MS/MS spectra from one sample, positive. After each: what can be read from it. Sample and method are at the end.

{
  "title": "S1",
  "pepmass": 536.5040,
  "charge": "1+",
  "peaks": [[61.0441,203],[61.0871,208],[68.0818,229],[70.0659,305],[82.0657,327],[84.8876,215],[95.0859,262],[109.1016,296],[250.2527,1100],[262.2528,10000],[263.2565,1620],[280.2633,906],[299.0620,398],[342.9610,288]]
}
A weak lead: Cer 34:2;O2, C34H65NO3, [M+H]+. Retention 7.3 min.
Peak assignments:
- m/z 250.2527 C17H32N+
- m/z 262.2528 C18H32N+
- m/z 280.2633 C18H34NO+

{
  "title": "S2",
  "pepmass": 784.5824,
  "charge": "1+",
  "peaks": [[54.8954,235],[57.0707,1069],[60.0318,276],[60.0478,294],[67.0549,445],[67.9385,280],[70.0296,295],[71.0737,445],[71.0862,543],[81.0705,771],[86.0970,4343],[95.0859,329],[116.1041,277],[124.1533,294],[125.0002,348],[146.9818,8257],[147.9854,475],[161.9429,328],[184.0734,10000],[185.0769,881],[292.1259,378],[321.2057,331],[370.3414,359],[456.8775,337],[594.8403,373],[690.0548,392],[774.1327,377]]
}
The ion is C42H84NNaO8P+. Class: Glycerophospholipids. A better scan would help confirm this. Retention 6.9 min.
Peak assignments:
- m/z 57.0707 C4H9+
- m/z 67.0549 C5H7+
- m/z 71.0862 C5H11+
- m/z 81.0705 C6H9+
- m/z 86.0970 C5H12N+
- m/z 146.9818 C2H5NaO4P+

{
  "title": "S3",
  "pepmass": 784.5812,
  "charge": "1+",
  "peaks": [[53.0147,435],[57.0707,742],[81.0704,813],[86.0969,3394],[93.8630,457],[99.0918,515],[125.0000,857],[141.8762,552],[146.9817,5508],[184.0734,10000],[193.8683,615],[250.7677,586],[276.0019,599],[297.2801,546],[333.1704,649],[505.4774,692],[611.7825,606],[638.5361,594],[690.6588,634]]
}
Ion formula probably C42H84NNaO8P+. Class: Glycerophospholipids. A better scan would help confirm this. Retention 6.6 min.
Peak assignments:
- m/z 57.0707 C4H9+
- m/z 81.0704 C6H9+
- m/z 86.0969 C5H12N+
- m/z 146.9817 C2H5NaO4P+
- m/z 297.2801 C19H37O2+
- m/z 333.1704 C19H25O5+

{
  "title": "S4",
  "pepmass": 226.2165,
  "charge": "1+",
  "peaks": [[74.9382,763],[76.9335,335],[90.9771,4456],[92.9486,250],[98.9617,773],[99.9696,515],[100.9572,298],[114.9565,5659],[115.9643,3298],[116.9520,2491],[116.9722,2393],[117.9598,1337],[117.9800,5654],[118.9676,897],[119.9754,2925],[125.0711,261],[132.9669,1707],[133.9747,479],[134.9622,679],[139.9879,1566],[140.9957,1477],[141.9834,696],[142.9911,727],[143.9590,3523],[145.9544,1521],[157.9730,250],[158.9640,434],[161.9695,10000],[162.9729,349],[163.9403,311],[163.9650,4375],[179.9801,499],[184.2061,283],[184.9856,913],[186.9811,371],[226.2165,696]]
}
Likely inorganic or metal-containing ion. Retention 8.3 min.

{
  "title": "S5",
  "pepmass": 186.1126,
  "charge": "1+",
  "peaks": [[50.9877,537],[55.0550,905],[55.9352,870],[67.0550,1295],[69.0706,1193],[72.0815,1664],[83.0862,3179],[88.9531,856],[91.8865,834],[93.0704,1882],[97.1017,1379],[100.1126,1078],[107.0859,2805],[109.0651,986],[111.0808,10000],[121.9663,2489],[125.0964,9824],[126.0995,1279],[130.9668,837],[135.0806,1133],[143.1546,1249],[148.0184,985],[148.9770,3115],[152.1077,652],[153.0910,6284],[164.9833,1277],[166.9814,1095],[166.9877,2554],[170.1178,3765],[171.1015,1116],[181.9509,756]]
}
Ion formula probably C9H16NO3+. Retention 2.8 min.
Peak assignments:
- m/z 55.0550 C4H7+ (C5H9NO3 lost)
- m/z 67.0550 C5H7+ (C4H9NO3 lost)
- m/z 69.0706 C5H9+ (C4H7NO3 lost)
- m/z 72.0815 C4H10N+ (C5H6O3 lost)
- m/z 83.0862 C6H11+ (C3H5NO3 lost)
- m/z 93.0704 C7H9+ (C2H7NO3 lost)
- m/z 97.1017 C7H13+ (C2H3NO3 lost)
- m/z 100.1126 C6H14N+ (C3H2O3 lost)
- m/z 107.0859 C8H11+ (CH5NO3 lost)
- m/z 109.0651 C7H9O+ (C2H7NO2 lost)
- m/z 111.0808 C7H11O+ (C2H5NO2 lost)
- m/z 125.0964 C8H13O+ (CH3NO2 lost)

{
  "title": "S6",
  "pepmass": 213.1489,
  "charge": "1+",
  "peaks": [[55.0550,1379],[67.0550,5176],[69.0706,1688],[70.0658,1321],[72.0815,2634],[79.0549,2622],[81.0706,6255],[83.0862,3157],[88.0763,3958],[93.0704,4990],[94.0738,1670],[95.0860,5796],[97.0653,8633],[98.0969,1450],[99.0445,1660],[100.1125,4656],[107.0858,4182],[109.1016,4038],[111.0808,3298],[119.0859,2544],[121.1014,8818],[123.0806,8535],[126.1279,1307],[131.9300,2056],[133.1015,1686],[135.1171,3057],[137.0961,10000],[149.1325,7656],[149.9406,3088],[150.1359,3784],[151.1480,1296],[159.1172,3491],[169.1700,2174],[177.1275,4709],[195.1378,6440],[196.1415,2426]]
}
Losses from the precursor: H2O to 195.1378, 2 H2O to 177.1275, 3 H2O to 159.1172, CH2O2 + H2O to 149.1325. Retention 3.6 min.

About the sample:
Acquired on: Q Exactive
Study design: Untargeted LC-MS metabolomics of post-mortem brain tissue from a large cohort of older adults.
Run type: blank
Data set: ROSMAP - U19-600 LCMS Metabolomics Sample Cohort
Tags: brain
Accession: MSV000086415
